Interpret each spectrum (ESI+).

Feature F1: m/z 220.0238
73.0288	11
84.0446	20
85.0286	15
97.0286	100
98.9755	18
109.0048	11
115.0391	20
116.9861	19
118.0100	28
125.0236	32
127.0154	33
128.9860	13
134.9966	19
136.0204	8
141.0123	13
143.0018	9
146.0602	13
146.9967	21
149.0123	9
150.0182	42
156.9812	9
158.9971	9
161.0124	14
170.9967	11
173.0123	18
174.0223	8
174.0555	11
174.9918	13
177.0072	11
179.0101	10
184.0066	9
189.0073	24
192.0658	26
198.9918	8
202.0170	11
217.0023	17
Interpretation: Low-mass fragments fit 125.0236 C6H5O3+, 85.0286 C4H5O2+, 84.0446 C4H6NO+, 73.0288 C3H5O2+. Formula: undetermined. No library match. Retention time: 155 s.

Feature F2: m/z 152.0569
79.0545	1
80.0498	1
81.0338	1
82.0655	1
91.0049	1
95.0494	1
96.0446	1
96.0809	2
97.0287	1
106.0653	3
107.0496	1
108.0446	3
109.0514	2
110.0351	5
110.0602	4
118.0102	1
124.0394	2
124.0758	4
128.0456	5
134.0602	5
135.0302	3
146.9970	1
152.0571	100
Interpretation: Composition C5H6N5O+; not identified further. Retention time: 154 s.

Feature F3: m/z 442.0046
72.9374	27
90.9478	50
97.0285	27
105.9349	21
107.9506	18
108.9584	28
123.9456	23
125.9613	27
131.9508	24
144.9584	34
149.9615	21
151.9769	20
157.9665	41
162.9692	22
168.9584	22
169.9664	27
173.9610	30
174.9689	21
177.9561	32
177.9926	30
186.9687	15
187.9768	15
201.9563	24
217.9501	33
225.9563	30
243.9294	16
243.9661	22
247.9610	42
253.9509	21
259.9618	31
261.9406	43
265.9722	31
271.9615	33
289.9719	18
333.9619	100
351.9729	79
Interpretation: Reads as inorganic or metal-containing ion. Estimated probability 0.80. Retention time: 158 s.

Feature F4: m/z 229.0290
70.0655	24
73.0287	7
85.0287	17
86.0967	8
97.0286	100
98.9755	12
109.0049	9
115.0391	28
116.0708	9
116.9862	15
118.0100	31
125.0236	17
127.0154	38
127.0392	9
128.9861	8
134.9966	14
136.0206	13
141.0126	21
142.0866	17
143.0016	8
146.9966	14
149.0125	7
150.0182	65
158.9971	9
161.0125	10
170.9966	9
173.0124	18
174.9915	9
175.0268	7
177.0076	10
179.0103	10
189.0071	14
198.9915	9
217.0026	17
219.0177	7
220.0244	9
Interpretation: Low-mass fragments fit 125.0236 C6H5O3+, 115.0391 C5H7O3+, 85.0287 C4H5O2+, 73.0287 C3H5O2+, 70.0655 C4H8N+. Formula: undetermined. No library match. Retention time: 154 s.

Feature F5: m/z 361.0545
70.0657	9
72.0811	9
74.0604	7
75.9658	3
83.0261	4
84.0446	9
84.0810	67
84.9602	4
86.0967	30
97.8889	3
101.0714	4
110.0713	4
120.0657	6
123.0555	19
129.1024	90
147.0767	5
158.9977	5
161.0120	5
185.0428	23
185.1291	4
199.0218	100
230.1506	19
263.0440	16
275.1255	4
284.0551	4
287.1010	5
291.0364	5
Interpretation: Candidate ion formulas, none certain: C11H14N4O8P+ 0.55. Top candidate: [M+H]+ of C11H13N4O8P. If C11H14N4O8P+: fragments: 263.0440 C8H12N2O6P+, 161.0120 C4H6N2O3P+, 147.0767 C5H11N2O3+, 123.0555 C6H7N2O+, 120.0657 C4H10NO3+, 84.0810 C5H10N+, 84.0446 C4H6NO+, 74.0604 C3H8NO+, 72.0811 C4H10N+, 70.0657 C4H8N+. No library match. Retention time: 163 s.

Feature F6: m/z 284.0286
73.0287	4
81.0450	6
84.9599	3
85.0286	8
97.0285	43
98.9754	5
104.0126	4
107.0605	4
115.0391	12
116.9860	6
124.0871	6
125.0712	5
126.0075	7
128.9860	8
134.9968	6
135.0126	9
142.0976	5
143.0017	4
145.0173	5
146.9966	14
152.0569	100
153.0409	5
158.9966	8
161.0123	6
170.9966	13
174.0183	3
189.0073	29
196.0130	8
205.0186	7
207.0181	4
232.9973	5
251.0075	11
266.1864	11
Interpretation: Low-mass fragments fit 81.0450 C4H5N2+. Formula: undetermined. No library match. Retention time: 158 s.

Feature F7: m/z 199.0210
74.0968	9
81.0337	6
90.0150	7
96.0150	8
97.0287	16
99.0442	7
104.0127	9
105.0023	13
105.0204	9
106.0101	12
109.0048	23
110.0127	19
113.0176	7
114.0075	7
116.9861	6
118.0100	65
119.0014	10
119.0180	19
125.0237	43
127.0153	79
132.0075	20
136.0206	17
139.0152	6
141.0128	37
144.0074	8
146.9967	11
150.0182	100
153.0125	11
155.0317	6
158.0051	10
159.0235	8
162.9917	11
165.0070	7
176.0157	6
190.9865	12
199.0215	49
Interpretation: Tentative composition C6H8NaO6+. This scan alone may not settle the call. Some main peaks are unassigned, so the spectrum may be mixed. Retention time: 152 s.

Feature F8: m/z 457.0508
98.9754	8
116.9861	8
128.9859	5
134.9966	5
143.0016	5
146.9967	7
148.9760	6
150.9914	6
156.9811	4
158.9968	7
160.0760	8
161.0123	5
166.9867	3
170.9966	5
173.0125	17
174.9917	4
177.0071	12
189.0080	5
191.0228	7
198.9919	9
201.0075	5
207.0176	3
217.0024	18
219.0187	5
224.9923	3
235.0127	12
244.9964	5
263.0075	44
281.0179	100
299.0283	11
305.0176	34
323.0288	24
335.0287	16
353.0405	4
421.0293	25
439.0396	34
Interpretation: Precursor loses H2O to 439.0396, 2 H2O to 421.0293, C6H8O6 to 281.0179. Candidate ion formulas, none certain: C12H17N4O13S+ 0.15. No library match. Retention time: 157 s.

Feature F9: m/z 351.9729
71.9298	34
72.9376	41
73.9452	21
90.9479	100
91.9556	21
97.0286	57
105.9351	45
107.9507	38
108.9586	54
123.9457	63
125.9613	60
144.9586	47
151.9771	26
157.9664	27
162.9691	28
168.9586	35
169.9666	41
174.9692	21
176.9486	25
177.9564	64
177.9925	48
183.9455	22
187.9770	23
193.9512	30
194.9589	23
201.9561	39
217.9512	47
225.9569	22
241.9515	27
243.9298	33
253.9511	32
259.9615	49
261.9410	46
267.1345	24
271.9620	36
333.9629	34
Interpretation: Reads as inorganic or metal-containing ion. Estimated probability 0.80. Retention time: 162 s.

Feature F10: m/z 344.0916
112.0217	2	C5H6NS+
137.0707	1
151.0329	2	C7H7N2S+
153.0661	7	C7H9N2O2+
165.0661	6	C8H9N2O2+
179.0643	1	C9H11N2S+
191.0820	1	C10H11N2O2+
192.0896	1
197.0382	19	C8H9N2O2S+
215.0492	1
223.0546	1	C10H11N2O2S+
225.0697	13	C10H13N2O2S+
241.0645	9	C10H13N2O3S+
269.0591	17	C11H13N2O4S+ (C2H5NO2 lost)
280.0750	9	C12H14N3O3S+ (CH2O2 + H2O lost)
298.0853	3	C12H16N3O4S+ (CH2O2 lost)
326.0807	30	C13H16N3O5S+ (H2O lost)
344.0917	100	C13H18N3O6S+ precursor
Interpretation: Ion C13H18N3O6S+, likely [M+H]+ of C13H17N3O6S; structure open. Estimated probability 0.72. Retention time: 151 s.

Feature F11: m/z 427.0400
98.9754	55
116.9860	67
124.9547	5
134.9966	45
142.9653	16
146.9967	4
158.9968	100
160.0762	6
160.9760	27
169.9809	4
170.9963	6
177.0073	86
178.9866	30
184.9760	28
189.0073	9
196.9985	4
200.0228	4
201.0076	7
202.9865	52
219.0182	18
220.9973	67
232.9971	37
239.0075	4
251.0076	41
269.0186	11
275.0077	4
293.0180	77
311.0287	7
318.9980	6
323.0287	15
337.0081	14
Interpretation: Precursor loses C6H8O6 to 251.0076. Candidate ion formulas, none certain: C11H15N4O12S+ 0.16. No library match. Retention time: 160 s.

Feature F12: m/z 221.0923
73.0288	6	C3H5O2+
97.0287	5	C5H5O2+
102.9850	23
120.9956	17
130.0653	45	C9H8N+ (C2H5NO3 lost)
132.0447	3
148.9910	3
158.0604	82	C10H8NO+ (CH5NO2 lost)
175.0871	11	C10H11N2O+ (CH2O2 lost)
176.0709	98	C10H10NO2+ (CH3NO lost)
204.0659	100	C11H10NO3+ (NH3 lost)
221.0959	6
Interpretation: Tentatively Oxindolylalanine, NC(CC1C(=O)Nc2ccccc21)C(=O)O (C11H12N2O3, [M+H]+). Estimated probability 0.59. Retention time: 157 s.
Candidates for C11H12N2O3 [M+H]+, with the chance of each: Oxindolylalanine, NC(CC1C(=O)Nc2ccccc21)C(=O)O: 0.59; 2-amino-3-(5-hydroxy-1H-indol-4-yl)propanoic acid, NC(Cc1c(O)ccc2[nH]ccc12)C(=O)O: 0.04; 3-(4-oxo-2,3-dihydro-1H-quinazolin-2-yl)propanoic acid, O=C(O)CCC1NC(=O)c2ccccc2N1: 0.03; none of these: 0.34

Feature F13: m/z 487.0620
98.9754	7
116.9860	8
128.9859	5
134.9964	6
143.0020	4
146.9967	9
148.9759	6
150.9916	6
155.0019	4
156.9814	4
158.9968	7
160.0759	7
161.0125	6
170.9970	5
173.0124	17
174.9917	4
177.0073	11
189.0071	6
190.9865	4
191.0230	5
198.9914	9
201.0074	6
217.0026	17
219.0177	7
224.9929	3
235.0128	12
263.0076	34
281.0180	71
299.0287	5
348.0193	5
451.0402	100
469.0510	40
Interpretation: Reads as metal adduct ion. Estimated probability 0.52. Retention time: 156 s.

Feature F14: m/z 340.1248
71.0132	60	C3H3O2+
71.0496	5	C4H7O+
79.0546	3
81.0339	3
83.0494	57	C5H7O+
85.0287	86	C4H5O2+
95.0493	9	C6H7O+
97.0287	5	C5H5O2+
97.0650	16	C6H9O+
99.0443	8	C5H7O2+
110.0713	4
111.0443	31	C6H7O2+
113.0235	11	C5H5O3+
113.0599	6	C6H9O2+
117.0185	24	C4H5O4+
125.0600	7	C7H9O2+
127.0393	9	C6H7O3+
129.0549	6	C6H9O3+
139.0393	3
141.0187	3
143.0706	14	C7H11O3+
153.0552	4
157.0499	60	C7H9O4+
160.0758	6	C10H10NO+
161.0794	8
171.0656	100	C8H11O4+
175.0604	18	C7H11O5+
189.0760	21	C8H13O5+
287.0766	4
Interpretation: Ion C12H22NO10+, likely [M+NH4]+ of C12H18O10; structure open. Estimated probability 0.76. Retention time: 163 s.
Candidates for C12H18O10 [M+NH4]+, with the chance of each: Lepidimoic acid, CC1OC(O)C(OC2OC(C(=O)O)=CC(O)C2O)C(O)C1O: 0.17; CC(O)C(O)C(O)C(C=O)OC1OC(C(=O)O)=CC(O)C1O: 0.03; none of these: 0.80

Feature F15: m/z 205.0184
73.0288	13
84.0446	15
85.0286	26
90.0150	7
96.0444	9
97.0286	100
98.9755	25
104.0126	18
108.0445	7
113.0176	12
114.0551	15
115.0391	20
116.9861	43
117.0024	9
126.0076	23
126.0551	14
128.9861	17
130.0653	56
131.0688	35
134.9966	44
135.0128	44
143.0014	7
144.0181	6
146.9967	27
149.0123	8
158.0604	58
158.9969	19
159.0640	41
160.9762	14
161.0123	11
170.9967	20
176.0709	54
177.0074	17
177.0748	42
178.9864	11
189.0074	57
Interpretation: Low-mass fragments fit 115.0391 C5H7O3+, 85.0286 C4H5O2+, 73.0288 C3H5O2+. Formula: undetermined. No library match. Retention time: 160 s.

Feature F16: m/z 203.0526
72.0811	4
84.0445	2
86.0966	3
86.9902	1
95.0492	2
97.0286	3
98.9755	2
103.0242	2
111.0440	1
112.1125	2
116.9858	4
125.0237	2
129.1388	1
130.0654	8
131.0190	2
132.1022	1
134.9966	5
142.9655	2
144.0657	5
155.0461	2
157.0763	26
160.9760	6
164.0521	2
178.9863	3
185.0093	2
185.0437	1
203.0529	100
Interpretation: Low-mass fragments fit 157.0763 C10H9N2+, 130.0654 C9H8N+, 84.0445 C4H6NO+. Formula: undetermined. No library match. Retention time: 155 s.

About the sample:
Organism: Solanum lycopersicum
Instrument: Q Exactive
Preparation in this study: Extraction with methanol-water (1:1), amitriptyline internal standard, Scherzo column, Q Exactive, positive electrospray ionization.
Extract: methanol-water (1:1)
Material: Mesocarp
Method: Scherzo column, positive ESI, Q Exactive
Dataset: Tomato Endophyte Positive Mode
Keywords: Tomato, Endophyte
